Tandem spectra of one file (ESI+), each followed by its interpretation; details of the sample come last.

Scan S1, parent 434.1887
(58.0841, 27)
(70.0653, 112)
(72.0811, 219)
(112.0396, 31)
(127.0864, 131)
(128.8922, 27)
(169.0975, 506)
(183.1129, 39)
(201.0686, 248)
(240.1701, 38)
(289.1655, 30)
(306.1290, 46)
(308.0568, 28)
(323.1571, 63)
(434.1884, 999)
Tentative composition C17H32N5O4S2+. RT 23 s.
Peak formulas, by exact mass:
- 70.0653 = C4H8N+
- 72.0811 = C4H10N+
- 112.0396 = C5H6NO2+
- 127.0864 = C6H11N2O+
- 169.0975 = C8H13N2O2+
- 183.1129 = C9H15N2O2+
- 201.0686 = C8H13N2O2S+
- 240.1701 = C12H22N3O2+ (C5H10N2O2S2 lost)
- 323.1571 = C12H27N4O2S2+ (C5H5NO2 lost)
- 434.1884 = precursor

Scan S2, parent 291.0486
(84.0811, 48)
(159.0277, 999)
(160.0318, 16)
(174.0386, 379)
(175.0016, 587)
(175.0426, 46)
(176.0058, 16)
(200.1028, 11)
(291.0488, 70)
Candidate ion formulas, none certain: C8H12N4O6P+ 0.26. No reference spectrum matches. RT 22 s.

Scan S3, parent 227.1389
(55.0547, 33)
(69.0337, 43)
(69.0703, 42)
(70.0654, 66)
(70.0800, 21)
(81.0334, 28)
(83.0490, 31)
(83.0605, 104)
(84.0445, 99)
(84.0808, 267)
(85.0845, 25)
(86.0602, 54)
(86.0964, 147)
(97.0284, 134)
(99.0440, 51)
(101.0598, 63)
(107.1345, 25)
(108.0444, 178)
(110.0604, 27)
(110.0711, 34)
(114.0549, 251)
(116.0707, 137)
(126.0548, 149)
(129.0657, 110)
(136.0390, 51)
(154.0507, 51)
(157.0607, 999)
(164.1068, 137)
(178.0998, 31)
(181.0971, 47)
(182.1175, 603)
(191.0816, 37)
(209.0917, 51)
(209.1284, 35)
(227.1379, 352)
Likely pentobarbital, CCCC(C)C1(CC)C(=O)NC(=O)NC1=O (C11H18N2O3, [M+H]+). RT 22 s.
Candidates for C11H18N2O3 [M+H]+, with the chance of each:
- pentobarbital, CCCC(C)C1(CC)C(=O)NC(=O)NC1=O (84%)
- something else (16%)
Peak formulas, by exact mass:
- 69.0337 = C4H5O+ (C7H14N2O2 lost)
- 69.0703 = C5H9+ (C6H10N2O3 lost)
- 70.0654 = C4H8N+ (C7H11NO3 lost)
- 83.0605 = C4H7N2+ (C7H12O3 lost)
- 84.0445 = C4H6NO+ (C7H13NO2 lost)
- 84.0808 = C5H10N+ (C6H9NO3 lost)
- 86.0602 = C4H8NO+ (C7H11NO2 lost)
- 86.0964 = C5H12N+ (C6H7NO3 lost)
- 97.0284 = C5H5O2+ (C6H14N2O lost)
- 99.0440 = C5H7O2+ (C6H12N2O lost)
- 101.0598 = C5H9O2+ (C6H10N2O lost)
- 108.0444 = C6H6NO+ (C5H13NO2 lost)
- 114.0549 = C5H8NO2+ (C6H11NO lost)
- 116.0707 = C5H10NO2+ (C6H9NO lost)
- 126.0548 = C6H8NO2+ (C5H11NO lost)
- 129.0657 = C5H9N2O2+ (C6H10O lost)
- 154.0507 = C7H8NO3+ (C4H11N lost)
- 157.0607 = C6H9N2O3+ (*C1(CC)C(=O)NC(=O)NC1=O)
- 164.1068 = C10H14NO+ (CH5NO2 lost)
- 181.0971 = C9H13N2O2+ (C2H6O lost)
- 182.1175 = C10H16NO2+ (CH3NO lost)
- 227.1379 = precursor

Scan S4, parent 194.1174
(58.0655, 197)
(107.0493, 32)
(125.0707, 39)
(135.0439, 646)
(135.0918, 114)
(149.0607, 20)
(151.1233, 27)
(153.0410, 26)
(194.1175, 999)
[M]+ of C11H16NO2; best candidate, uncertain: (4-carboxyphenyl)methyl-trimethylazanium, C[N+](C)(C)Cc1ccc(C(=O)O)cc1. RT 25 s.
Candidates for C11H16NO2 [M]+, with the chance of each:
- (4-carboxyphenyl)methyl-trimethylazanium, C[N+](C)(C)Cc1ccc(C(=O)O)cc1 (56%)
- (3-carboxyphenyl)methyl-trimethylazanium, C[N+](C)(C)Cc1cccc(C(=O)O)c1 (6%)
- something else (38%)
Peak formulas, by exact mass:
- 58.0655 = C3H8N+ (C8H8O2 lost)
- 107.0493 = C7H7O+ (C4H9NO lost)
- 135.0439 = C8H7O2+ (C3H9N lost)
- 194.1175 = precursor

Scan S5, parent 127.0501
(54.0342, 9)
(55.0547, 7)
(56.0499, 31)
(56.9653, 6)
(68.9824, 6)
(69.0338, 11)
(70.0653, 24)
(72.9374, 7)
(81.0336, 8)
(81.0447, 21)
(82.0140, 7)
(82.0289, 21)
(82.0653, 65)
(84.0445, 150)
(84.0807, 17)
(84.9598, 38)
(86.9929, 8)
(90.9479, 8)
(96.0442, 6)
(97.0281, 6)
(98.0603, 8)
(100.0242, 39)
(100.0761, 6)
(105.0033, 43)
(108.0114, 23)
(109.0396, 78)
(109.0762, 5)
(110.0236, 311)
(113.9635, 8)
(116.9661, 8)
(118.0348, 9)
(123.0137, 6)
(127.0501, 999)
Likely Thymine, Cc1cnc(O)nc1O (C5H6N2O2, [M+H]+). Likely class: Diazines. RT 24 s.
Candidates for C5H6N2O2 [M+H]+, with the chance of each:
- Thymine, Cc1cnc(O)nc1O (87%)
- something else (13%)
Peak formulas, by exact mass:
- 56.0499 = C3H6N+ (C2HNO2 lost)
- 81.0447 = C4H5N2+ (CH2O2 lost)
- 82.0289 = C4H4NO+ (CH3NO lost)
- 84.0445 = C4H6NO+ (HNCO lost)
- 109.0396 = C5H5N2O+ (H2O lost)
- 110.0236 = C5H4NO2+ (NH3 lost)
- 127.0501 = precursor

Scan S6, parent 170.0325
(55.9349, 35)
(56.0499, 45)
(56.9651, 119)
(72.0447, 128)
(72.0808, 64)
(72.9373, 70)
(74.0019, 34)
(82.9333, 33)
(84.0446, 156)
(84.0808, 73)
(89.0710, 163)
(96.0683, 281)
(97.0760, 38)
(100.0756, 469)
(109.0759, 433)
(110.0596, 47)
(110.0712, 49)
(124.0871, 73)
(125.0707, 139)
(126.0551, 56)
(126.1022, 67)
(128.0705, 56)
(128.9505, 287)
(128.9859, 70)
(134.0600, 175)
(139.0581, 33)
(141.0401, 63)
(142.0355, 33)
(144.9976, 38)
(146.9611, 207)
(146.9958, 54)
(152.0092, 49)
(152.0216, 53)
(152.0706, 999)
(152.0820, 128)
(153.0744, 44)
Likely inorganic or metal-containing ion. A better scan would help confirm this. RT 20 s.

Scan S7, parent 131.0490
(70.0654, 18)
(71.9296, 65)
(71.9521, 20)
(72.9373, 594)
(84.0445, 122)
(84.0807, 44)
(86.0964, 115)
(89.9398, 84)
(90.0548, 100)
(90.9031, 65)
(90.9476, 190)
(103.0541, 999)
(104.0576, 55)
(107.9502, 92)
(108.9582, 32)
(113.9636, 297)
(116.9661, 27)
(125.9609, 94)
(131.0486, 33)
Mass differences fit CO to 103.0541. By mass alone: 103.0541 C8H7+. No formula scored well. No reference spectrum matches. RT 30 s.

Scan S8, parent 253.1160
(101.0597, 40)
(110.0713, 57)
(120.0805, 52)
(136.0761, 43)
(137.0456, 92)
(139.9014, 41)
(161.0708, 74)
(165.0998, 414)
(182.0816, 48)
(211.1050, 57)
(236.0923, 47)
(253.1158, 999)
Likely N,N'-Diacetyl-lysine, CC(=O)NCCCCC(NC(C)=O)C(=O)O (C10H18N2O4, [M+Na]+). A better scan would help confirm this. RT 29 s.
Candidates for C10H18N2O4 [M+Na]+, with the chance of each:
- N,N'-Diacetyl-lysine, CC(=O)NCCCCC(NC(C)=O)C(=O)O (70%)
- something else (30%)
Peak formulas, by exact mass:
- 101.0597 = C5H9O2+ (C5H9N2NaO2 lost)
- 120.0805 = C8H10N+ (C2H8NNaO4 lost)
- 136.0761 = C8H10NO+ (C2H8NNaO3 lost)
- 161.0708 = C9H9N2O+ (CH9NaO3 lost)
- 165.0998 = C7H14N2NaO+ (C3H4O3 lost)
- 182.0816 = C9H12NO3+ (CH6NNaO lost)
- 211.1050 = C8H16N2NaO3+ (C2H2O lost)
- 253.1158 = precursor

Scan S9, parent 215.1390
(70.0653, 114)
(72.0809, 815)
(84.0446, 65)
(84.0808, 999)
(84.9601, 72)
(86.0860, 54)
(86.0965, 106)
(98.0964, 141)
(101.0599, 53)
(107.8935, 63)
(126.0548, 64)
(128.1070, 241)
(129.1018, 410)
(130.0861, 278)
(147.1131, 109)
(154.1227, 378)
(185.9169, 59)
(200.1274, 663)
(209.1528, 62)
C10H19N2O3+; most likely C10H18N2O3 as [M+H]+. No structure assigned. Likely class: Carboxylic acids and derivatives. RT 25 s.
Peak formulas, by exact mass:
- 70.0653 = C4H8N+ (C6H11NO3 lost)
- 72.0809 = C4H10N+ (C6H9NO3 lost)
- 84.0446 = C4H6NO+ (C6H13NO2 lost)
- 84.0808 = C5H10N+ (C5H9NO3 lost)
- 86.0965 = C5H12N+ (C5H7NO3 lost)
- 98.0964 = C6H12N+ (C4H7NO3 lost)
- 101.0599 = C5H9O2+ (C5H10N2O lost)
- 126.0548 = C6H8NO2+ (C4H11NO lost)
- 128.1070 = C7H14NO+ (C3H5NO2 lost)
- 129.1018 = C6H13N2O+ (C4H6O2 lost)
- 130.0861 = C6H12NO2+ (C4H7NO lost)
- 147.1131 = C6H15N2O2+ (C4H4O lost)
- 154.1227 = C9H16NO+ (CH3NO2 lost)

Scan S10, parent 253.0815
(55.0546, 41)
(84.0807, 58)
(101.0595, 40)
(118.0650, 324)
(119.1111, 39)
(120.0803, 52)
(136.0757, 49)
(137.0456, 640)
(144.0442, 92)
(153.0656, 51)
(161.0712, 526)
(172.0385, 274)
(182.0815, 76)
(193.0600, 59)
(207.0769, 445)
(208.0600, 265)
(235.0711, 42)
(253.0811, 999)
The ion is C11H13N2O5+. A better scan would help confirm this. RT 24 s.
Peak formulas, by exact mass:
- 55.0546 = C4H7+ (C7H6N2O5 lost)
- 84.0807 = C5H10N+ (C6H3NO5 lost)
- 101.0595 = C5H9O2+ (C6H4N2O3 lost)
- 118.0650 = C8H8N+ (C3H5NO5 lost)
- 120.0803 = C8H10N+ (C3H3NO5 lost)
- 136.0757 = C8H10NO+ (C3H3NO4 lost)
- 144.0442 = C9H6NO+ (C2H7NO4 lost)
- 153.0656 = C7H9N2O2+ (C4H4O3 lost)
- 161.0712 = C9H9N2O+ (C2H4O4 lost)
- 172.0385 = C10H6NO2+ (CH7NO3 lost)
- 182.0815 = C9H12NO3+ (C2HNO2 lost)
- 193.0600 = C9H9N2O3+ (C2H4O2 lost)
- 207.0769 = C10H11N2O3+ (CH2O2 lost)
- 208.0600 = C10H10NO4+ (CH3NO lost)
- 235.0711 = C11H11N2O4+ (H2O lost)
- 253.0811 = precursor

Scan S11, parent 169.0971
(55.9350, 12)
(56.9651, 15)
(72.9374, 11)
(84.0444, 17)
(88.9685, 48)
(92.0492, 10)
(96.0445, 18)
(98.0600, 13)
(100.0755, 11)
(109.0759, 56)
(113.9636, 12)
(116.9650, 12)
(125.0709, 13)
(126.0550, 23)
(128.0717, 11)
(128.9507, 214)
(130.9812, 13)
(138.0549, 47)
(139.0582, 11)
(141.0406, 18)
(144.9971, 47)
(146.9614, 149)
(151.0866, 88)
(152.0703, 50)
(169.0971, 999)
Tentative composition C8H13N2O2+. RT 26 s.

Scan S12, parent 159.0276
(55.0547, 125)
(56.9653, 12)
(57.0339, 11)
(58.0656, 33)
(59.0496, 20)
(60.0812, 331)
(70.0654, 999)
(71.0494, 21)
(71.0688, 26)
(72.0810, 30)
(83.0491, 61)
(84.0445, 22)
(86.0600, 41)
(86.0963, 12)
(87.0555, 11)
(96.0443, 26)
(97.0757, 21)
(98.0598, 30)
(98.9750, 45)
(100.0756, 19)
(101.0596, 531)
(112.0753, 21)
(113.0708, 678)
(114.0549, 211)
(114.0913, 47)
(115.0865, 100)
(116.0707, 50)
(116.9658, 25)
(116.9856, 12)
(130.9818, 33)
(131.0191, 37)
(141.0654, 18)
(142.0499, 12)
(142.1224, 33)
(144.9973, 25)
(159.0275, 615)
Tentative composition C5H4N4NaO+. Possibly formed in the source. Much of the strong signal is not assigned to this ion. RT 21 s.

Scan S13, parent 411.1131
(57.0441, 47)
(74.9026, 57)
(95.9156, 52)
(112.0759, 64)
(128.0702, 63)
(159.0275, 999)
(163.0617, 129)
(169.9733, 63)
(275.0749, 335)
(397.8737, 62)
By mass alone: 128.0702 C6H10NO2+, 112.0759 C6H10NO+. No formula scored well. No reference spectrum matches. RT 23 s.

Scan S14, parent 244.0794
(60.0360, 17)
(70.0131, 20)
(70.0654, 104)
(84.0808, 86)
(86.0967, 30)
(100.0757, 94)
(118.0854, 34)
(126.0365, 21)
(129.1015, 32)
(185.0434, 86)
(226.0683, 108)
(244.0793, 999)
Tentative composition C8H15NNaO6+. RT 28 s.
Peak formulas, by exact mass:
- 70.0654 = C4H8N+ (C4H7NaO6 lost)
- 84.0808 = C5H10N+ (C3H5NaO6 lost)
- 86.0967 = C5H12N+ (C3H3NaO6 lost)
- 100.0757 = C5H10NO+ (C3H5NaO5 lost)
- 118.0854 = C5H12NO2+ (C3H3NaO4 lost)
- 185.0434 = C8H9O5+ (H6NNaO lost)
- 226.0683 = C8H13NNaO5+ (H2O lost)
- 244.0793 = precursor

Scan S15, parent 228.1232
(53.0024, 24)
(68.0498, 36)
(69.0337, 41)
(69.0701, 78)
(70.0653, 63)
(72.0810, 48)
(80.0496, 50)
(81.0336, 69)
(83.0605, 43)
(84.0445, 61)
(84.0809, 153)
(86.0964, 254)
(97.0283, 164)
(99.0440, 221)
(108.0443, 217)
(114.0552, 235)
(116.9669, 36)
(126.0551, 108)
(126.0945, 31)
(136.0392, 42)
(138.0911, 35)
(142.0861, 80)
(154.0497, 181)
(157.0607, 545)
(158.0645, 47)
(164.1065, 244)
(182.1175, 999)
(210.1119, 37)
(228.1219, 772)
C11H18NO4+; most likely C11H17NO4 as [M+H]+. No structure assigned. RT 24 s.
Candidates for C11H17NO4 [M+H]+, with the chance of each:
- CCC(C)C(NC(=O)C=CC(C)=O)C(=O)O (in silico) (15%)
- CC(=O)C=CC(=O)NC(CC(C)C)C(=O)O (in silico) (4%)
- something else (81%)
Peak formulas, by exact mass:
- 69.0337 = C4H5O+ (C7H13NO3 lost)
- 69.0701 = C5H9+ (C6H9NO4 lost)
- 70.0653 = C4H8N+ (C7H10O4 lost)
- 72.0810 = C4H10N+ (C7H8O4 lost)
- 80.0496 = C5H6N+ (C6H12O4 lost)
- 81.0336 = C5H5O+ (C6H13NO3 lost)
- 84.0445 = C4H6NO+ (C7H12O3 lost)
- 84.0809 = C5H10N+ (C6H8O4 lost)
- 86.0964 = C5H12N+ (C6H6O4 lost)
- 97.0283 = C5H5O2+ (C6H13NO2 lost)
- 99.0440 = C5H7O2+ (C6H11NO2 lost)
- 108.0443 = C6H6NO+ (C5H12O3 lost)
- 114.0552 = C5H8NO2+ (C6H10O2 lost)
- 126.0551 = C6H8NO2+ (C5H10O2 lost)
- 142.0861 = C7H12NO2+ (C4H6O2 lost)
- 154.0497 = C7H8NO3+ (C4H10O lost)
- 164.1065 = C10H14NO+ (CH2O2 + H2O lost)
- 182.1175 = C10H16NO2+ (CH2O2 lost)
- 228.1219 = precursor

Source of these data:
Organism: Rattus norvegicus
Acquired on: Q Exactive
Preparation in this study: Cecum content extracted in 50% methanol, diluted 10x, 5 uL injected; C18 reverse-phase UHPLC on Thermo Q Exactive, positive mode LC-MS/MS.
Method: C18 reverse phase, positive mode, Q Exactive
Material: cecum
Setting: site NY
Extract: 50% MeOH
Study: CMI - SEED - Cecum Metabolomics
Repository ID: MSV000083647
